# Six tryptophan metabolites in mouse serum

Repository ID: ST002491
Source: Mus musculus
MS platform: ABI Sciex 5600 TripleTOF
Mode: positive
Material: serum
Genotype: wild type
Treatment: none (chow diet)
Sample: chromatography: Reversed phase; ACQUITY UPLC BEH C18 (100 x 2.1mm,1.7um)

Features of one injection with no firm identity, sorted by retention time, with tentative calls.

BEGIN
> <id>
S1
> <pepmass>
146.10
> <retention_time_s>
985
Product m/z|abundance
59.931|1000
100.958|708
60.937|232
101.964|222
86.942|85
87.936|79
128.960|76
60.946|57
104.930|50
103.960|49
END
Reads as inorganic or metal-containing ion.

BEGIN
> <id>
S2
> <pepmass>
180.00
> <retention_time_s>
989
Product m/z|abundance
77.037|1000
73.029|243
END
Reads as inorganic or metal-containing ion. A better scan would help confirm this.

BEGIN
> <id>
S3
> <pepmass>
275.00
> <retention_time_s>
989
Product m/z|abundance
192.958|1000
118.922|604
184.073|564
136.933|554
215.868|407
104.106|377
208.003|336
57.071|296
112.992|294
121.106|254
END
Reads as inorganic or metal-containing ion. A better scan would help confirm this.

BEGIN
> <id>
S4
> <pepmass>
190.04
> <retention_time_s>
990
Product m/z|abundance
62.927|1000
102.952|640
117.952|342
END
Reads as inorganic or metal-containing ion. A better scan would help confirm this.

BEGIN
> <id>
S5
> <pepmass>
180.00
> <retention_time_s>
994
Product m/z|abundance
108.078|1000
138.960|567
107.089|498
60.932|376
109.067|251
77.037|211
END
Reads as inorganic or metal-containing ion. A better scan would help confirm this.

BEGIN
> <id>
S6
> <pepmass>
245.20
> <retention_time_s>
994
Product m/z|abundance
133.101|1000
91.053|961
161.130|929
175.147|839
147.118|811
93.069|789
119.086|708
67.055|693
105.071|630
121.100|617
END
Reads as inorganic or metal-containing ion. A better scan would help confirm this.

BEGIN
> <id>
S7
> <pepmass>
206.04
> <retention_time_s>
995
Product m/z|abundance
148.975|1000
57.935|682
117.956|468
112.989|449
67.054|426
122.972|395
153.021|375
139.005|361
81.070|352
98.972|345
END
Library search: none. No confident formula.

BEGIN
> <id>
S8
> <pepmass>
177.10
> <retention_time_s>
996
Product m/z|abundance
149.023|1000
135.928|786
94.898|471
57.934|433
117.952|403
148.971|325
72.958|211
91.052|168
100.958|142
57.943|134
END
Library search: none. No confident formula.
